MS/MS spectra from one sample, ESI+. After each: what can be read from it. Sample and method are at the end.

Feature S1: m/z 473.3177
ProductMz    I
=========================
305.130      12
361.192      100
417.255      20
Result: Best ion formula, uncertain: C29H46O3P+. Class: Benzene and substituted derivatives. Estimated probability 0.72. Elutes at 676 s.
Possible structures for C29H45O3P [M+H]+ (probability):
  CC(C)(C)c1ccc(OP(C)(=O)Oc2ccc(C(C)(C)C)cc2C(C)(C)C)c(C(C)(C)C)c1 30%
  bis(2,4-ditert-butylphenyl) methyl phosphite, COP(Oc1ccc(C(C)(C)C)cc1C(C)(C)C)Oc1ccc(C(C)(C)C)cc1C(C)(C)C 11%
  Cc1cc(C(C)(C)C)c(OP(O)Oc2ccc(C(C)(C)C)cc2C(C)(C)C)c(C(C)(C)C)c1 4%
  Cc1cc(C(C)(C)C)cc(C(C)(C)C)c1OP(O)Oc1ccc(C(C)(C)C)cc1C(C)(C)C 3%
  not listed 52%
Fragment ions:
  305.130 C17H22O3P+
  361.192 C21H30O3P+
  417.255 C25H38O3P+ loss of C4H8

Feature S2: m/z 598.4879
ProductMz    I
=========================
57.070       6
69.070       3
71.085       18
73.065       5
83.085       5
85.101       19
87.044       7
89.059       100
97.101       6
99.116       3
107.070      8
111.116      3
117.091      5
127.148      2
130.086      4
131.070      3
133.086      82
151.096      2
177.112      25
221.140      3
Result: Tentatively CCCCCCCCCCCCCCCOCCOCCOCCOCCOCCOCCOCCOCCO or a related isomer (C31H64O9, [M+NH4]+). Class: Organooxygen compounds. Estimated probability 0.66. Elutes at 655 s.
Possible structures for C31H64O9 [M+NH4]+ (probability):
  CCCCCCCCCCCCCCCOCCOCCOCCOCCOCCOCCOCCOCCO 66%
  not listed 34%
Fragment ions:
  57.070 C4H9+
  71.085 C5H11+
  73.065 C4H9O+
  83.085 C6H11+
  85.101 C6H13+
  87.044 C4H7O2+
  97.101 C7H13+
  107.070 C4H11O3+
  117.091 C6H13O2+

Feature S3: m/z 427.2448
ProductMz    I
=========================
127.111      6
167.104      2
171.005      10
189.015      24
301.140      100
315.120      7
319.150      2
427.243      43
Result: Ion C24H36NaO5+, likely [M+Na]+ of C24H36O5; structure open. Estimated probability 0.87. Elutes at 632 s.
Possible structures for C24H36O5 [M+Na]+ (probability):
  2-O-octanoyl 1-O-octyl benzene-1,2-dicarboxylate, CCCCCCCCOC(=O)c1ccccc1C(=O)OC(=O)CCCCCCC 11%
  CCCCC(CC)COC(=O)c1ccccc1C(=O)OCC(CC)CCC(C)=O (in silico) 6%
  not listed 83%
Fragment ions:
  127.111 C8H15O+
  189.015 C8H6NaO4+
  301.140 C16H22NaO4+
  315.120 C16H20NaO5+
  427.243 C24H36NaO5+ (precursor)

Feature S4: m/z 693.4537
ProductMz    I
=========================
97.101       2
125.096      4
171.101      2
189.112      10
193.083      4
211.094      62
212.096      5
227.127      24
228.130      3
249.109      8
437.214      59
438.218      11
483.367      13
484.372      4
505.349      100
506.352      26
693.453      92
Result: Best ion formula, uncertain: C37H66NaO10+. Elutes at 664 s.
Fragment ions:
  125.096 C8H13O+
  189.112 C9H17O4+
  193.083 C9H14NaO3+
  211.094 C9H16NaO4+
  227.127 C12H19O4+
  249.109 C12H18NaO4+
  437.214 C21H34NaO8+
  483.367 C28H51O6+
  693.453 C37H66NaO10+ (precursor)

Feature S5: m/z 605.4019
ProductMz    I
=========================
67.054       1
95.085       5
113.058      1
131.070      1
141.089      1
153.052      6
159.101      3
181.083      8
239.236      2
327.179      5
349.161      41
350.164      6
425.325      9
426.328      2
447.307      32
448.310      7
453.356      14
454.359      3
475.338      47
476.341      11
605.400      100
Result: Best ion formula, uncertain: C33H58NaO8+. Elutes at 674 s.
Fragment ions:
  95.085 C7H11+
  153.052 C6H10NaO3+
  159.101 C8H15O3+
  181.083 C8H14NaO3+
  239.236 C16H31O+
  327.179 C17H27O6+
  349.161 C17H26NaO6+
  425.325 C25H45O5+
  447.307 C25H44NaO5+
  453.356 C27H49O5+
  475.338 C27H48NaO5+
  605.400 C33H58NaO8+ (precursor)

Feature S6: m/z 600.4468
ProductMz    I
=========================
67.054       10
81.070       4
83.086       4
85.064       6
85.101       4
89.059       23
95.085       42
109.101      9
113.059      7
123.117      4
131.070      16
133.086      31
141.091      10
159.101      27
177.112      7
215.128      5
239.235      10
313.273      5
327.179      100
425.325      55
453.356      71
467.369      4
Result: Best ion formula, uncertain: C33H62NO8+. Elutes at 675 s.
Fragment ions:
  67.054 C5H7+
  83.086 C6H11+
  85.064 C5H9O+
  95.085 C7H11+
  109.101 C8H13+
  113.059 C6H9O2+
  123.117 C9H15+
  131.070 C6H11O3+
  141.091 C8H13O2+
  159.101 C8H15O3+
  239.235 C16H31O+
  313.273 C19H37O3+
  327.179 C17H27O6+
  425.325 C25H45O5+
  453.356 C27H49O5+

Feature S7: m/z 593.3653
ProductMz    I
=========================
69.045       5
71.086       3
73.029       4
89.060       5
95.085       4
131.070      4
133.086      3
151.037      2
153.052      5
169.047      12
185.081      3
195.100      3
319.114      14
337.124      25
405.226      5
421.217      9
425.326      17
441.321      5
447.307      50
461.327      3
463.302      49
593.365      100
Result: Best ion formula, uncertain: C31H54NaO9+. Estimated probability 0.82. Elutes at 650 s.
Fragment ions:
  71.086 C5H11+
  73.029 C3H5O2+
  95.085 C7H11+
  131.070 C6H11O3+
  151.037 C6H8NaO3+
  153.052 C6H10NaO3+
  169.047 C6H10NaO4+
  185.081 C9H13O4+
  195.100 C11H15O3+
  319.114 C15H20NaO6+
  337.124 C15H22NaO7+
  421.217 C21H34NaO7+
  425.326 C25H45O5+
  441.321 C25H45O6+
  447.307 C25H44NaO5+
  463.302 C25H44NaO6+
  593.365 C31H54NaO9+ (precursor)

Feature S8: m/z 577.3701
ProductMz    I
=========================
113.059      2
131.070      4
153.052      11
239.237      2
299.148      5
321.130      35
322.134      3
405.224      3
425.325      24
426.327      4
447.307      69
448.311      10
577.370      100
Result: Best ion formula, uncertain: C31H54NaO8+. Elutes at 664 s.
Fragment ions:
  131.070 C6H11O3+
  153.052 C6H10NaO3+
  299.148 C15H23O6+
  321.130 C15H22NaO6+
  405.224 C21H34NaO6+
  425.325 C25H45O5+
  447.307 C25H44NaO5+
  577.370 C31H54NaO8+ (precursor)

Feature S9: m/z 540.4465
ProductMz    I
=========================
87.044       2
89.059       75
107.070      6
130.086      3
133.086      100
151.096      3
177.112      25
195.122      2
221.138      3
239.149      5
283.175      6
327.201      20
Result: Tentatively CCCCCCCCCCCCCCOCCOCCOCCOCCOCCOCCOCCO or a related isomer (C28H58O8, [M+NH4]+). Class: Organooxygen compounds. Estimated probability 0.60. Elutes at 637 s.
Possible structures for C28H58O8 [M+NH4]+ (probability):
  CCCCCCCCCCCCCCOCCOCCOCCOCCOCCOCCOCCO 60%
  not listed 40%
Fragment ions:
  107.070 C4H11O3+
  239.149 C10H23O6+
  283.175 C12H27O7+
  327.201 C14H31O8+

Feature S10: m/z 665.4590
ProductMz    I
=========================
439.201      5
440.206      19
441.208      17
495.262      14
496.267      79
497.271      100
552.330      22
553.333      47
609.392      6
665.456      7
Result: Best ion formula, uncertain: C42H64O4P+. The selected precursor is its M+2 isotope peak. Elutes at 673 s.

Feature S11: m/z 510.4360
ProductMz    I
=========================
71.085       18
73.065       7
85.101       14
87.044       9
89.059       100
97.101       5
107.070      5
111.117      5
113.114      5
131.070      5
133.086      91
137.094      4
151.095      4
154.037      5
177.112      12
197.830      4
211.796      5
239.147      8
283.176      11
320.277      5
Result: Tentatively CCCCCCCCCCCCCCCOCCOCCOCCOCCOCCOCCO or a related isomer (C27H56O7, [M+NH4]+). Estimated probability 0.62. Elutes at 657 s.
Possible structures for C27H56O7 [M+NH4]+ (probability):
  CCCCCCCCCCCCCCCOCCOCCOCCOCCOCCOCCO 62%
  not listed 38%
Fragment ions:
  71.085 C5H11+
  73.065 C4H9O+
  85.101 C6H13+
  87.044 C4H7O2+
  97.101 C7H13+
  107.070 C4H11O3+
  111.117 C8H15+
  131.070 C6H11O3+
  151.095 C6H15O4+
  239.147 C10H23O6+
  320.277 C17H38NO4+

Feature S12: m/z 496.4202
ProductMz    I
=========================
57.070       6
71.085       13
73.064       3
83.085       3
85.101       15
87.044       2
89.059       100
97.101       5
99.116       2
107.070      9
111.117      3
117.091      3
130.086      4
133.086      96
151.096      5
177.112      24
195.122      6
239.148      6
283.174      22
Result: Tentatively 3,6,9,12,15,18-Hexaoxadotriacontan-1-ol, CCCCCCCCCCCCCCOCCOCCOCCOCCOCCOCCO or a related isomer (C26H54O7, [M+NH4]+). Class: Organooxygen compounds. Estimated probability 0.52. Elutes at 642 s.
Possible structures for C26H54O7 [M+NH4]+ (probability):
  3,6,9,12,15,18-Hexaoxadotriacontan-1-ol, CCCCCCCCCCCCCCOCCOCCOCCOCCOCCOCCO 35%
  not listed 65%
Fragment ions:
  57.070 C4H9+
  71.085 C5H11+
  85.101 C6H13+
  97.101 C7H13+
  107.070 C4H11O3+
  151.096 C6H15O4+
  195.122 C8H19O5+
  239.148 C10H23O6+
  283.174 C12H27O7+

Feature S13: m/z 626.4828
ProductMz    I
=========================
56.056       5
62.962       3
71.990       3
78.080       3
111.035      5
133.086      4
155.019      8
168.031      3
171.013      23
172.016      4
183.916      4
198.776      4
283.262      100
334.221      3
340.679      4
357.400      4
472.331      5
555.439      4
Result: Tentatively CCCCCCCCCCCCCCCC(=O)OCCOCCOCCOCCOCCOCCOCCOCCO or a related isomer (C32H64O10, [M+NH4]+). This scan alone may not settle the call. Estimated probability 0.69. Elutes at 650 s.
Possible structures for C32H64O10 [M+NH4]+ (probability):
  CCCCCCCCCCCCCCCC(=O)OCCOCCOCCOCCOCCOCCOCCOCCO 69%
  not listed 31%
Fragment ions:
  171.013 C3H7O8+
  283.262 C18H35O2+

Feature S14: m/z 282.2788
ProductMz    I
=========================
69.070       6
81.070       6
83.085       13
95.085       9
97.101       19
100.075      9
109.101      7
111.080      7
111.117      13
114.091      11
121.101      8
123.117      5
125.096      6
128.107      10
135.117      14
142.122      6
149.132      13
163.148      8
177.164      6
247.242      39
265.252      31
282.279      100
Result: A weak lead: FA 18:1 amide, C18H35NO, [M+H]+. Estimated probability 0.51. Elutes at 635 s.
Fragment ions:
  69.070 C5H9+
  81.070 C6H9+
  83.085 C6H11+
  95.085 C7H11+
  97.101 C7H13+
  100.075 C5H10NO+
  109.101 C8H13+
  111.080 C7H11O+
  111.117 C8H15+
  114.091 C6H12NO+
  121.101 C9H13+
  123.117 C9H15+
  125.096 C8H13O+
  128.107 C7H14NO+
  135.117 C10H15+
  142.122 C8H16NO+
  149.132 C11H17+
  247.242 C18H31+ loss of H2O + NH3
  265.252 C18H33O+ loss of NH3
  282.279 C18H36NO+ (precursor)

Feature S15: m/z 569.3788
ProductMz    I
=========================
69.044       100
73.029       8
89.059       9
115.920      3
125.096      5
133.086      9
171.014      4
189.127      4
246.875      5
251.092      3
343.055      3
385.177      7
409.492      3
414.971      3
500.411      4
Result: Tentative formulas, best first: C30H53N2O8+ (score 0.30, explains 61%). Elutes at 652 s.

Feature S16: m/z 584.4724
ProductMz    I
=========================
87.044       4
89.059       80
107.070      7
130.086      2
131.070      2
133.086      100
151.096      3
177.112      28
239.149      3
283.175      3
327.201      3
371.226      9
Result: Tentatively CCCCCCCCCCCCCCOCCOCCOCCOCCOCCOCCOCCOCCO or a related isomer (C30H62O9, [M+NH4]+). Class: Organooxygen compounds. Estimated probability 0.60. Elutes at 636 s.
Possible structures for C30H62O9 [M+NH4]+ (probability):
  CCCCCCCCCCCCCCOCCOCCOCCOCCOCCOCCOCCOCCO 60%
  not listed 40%
Fragment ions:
  89.059 C4H9O2+
  107.070 C4H11O3+
  133.086 C6H13O3+
  177.112 C8H17O4+
  371.226 C16H35O9+

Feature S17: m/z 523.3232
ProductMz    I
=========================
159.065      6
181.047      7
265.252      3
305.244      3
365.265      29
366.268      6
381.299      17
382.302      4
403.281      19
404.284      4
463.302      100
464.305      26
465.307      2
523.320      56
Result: Tentatively 2,3-diacetyloxypropyl 12-acetyloxyoctadecanoate, CCCCCCC(CCCCCCCCCCC(=O)OCC(COC(C)=O)OC(C)=O)OC(C)=O or a related isomer (C27H48O8, [M+Na]+). Estimated probability 0.52. Elutes at 651 s.
Possible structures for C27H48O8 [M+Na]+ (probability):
  2,3-diacetyloxypropyl 12-acetyloxyoctadecanoate, CCCCCCC(CCCCCCCCCCC(=O)OCC(COC(C)=O)OC(C)=O)OC(C)=O 37%
  1,3-diacetyloxypropan-2-yl 12-acetyloxyoctadecanoate, CCCCCCC(CCCCCCCCCCC(=O)OC(COC(C)=O)COC(C)=O)OC(C)=O 7%
  CCCCCCCC(CCCCCCCCCC(=O)OCC(COC(C)=O)OC(C)=O)OC(C)=O 6%
  2,3-diacetyloxypropyl 3-acetyloxyoctadecanoate, CCCCCCCCCCCCCCCC(CC(=O)OCC(COC(C)=O)OC(C)=O)OC(C)=O 3%
  not listed 47%
Fragment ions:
  159.065 C7H11O4+
  181.047 C7H10NaO4+
  365.265 C20H38NaO4+
  381.299 C23H41O4+
  403.281 C23H40NaO4+
  463.302 C25H44NaO6+ loss of C2H4O2
  523.320 C27H48NaO8+ (precursor)

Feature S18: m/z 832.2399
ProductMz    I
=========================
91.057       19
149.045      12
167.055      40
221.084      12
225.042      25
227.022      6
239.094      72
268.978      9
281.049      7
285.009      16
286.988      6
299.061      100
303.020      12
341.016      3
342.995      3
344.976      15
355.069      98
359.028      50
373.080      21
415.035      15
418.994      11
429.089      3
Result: Likely siloxane background ion. Estimated probability 0.95. Elutes at 649 s.

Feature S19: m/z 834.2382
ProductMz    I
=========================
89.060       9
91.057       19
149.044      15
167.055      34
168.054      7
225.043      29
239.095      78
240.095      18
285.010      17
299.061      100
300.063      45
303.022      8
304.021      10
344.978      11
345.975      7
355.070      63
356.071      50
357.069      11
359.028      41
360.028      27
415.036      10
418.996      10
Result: Likely siloxane background ion. Estimated probability 0.95. Elutes at 664 s.

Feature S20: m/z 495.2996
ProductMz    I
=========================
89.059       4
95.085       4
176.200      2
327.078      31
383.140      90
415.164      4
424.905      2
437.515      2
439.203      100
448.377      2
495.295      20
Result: Best ion formula, uncertain: C29H45NaO3P+. Another ion of the same compound would help confirm this. Much of the strong signal is not assigned to this ion. Elutes at 677 s.

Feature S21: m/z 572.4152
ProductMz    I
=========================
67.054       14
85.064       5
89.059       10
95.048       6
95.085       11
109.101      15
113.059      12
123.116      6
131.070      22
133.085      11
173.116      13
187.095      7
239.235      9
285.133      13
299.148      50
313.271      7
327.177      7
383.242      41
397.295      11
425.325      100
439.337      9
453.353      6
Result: Best ion formula, uncertain: C31H58NO8+. Elutes at 666 s.
Fragment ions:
  67.054 C5H7+
  85.064 C5H9O+
  95.048 C6H7O+
  95.085 C7H11+
  109.101 C8H13+
  113.059 C6H9O2+
  123.116 C9H15+
  131.070 C6H11O3+
  173.116 C9H17O3+
  187.095 C9H15O4+
  285.133 C14H21O6+
  299.148 C15H23O6+
  383.242 C21H35O6+
  425.325 C25H45O5+

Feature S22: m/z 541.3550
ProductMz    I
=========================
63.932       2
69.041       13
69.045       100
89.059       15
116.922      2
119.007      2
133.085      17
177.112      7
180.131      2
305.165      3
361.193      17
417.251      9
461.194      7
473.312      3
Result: Best ion formula, uncertain: C26H53O11+. The call may need more than this one scan. Much of the strong signal is not assigned to this ion. Elutes at 676 s.

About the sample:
Mass spectrometer: LTQ Orbitrap Elite
Method: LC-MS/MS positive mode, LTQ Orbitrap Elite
Run type: blank
Dataset: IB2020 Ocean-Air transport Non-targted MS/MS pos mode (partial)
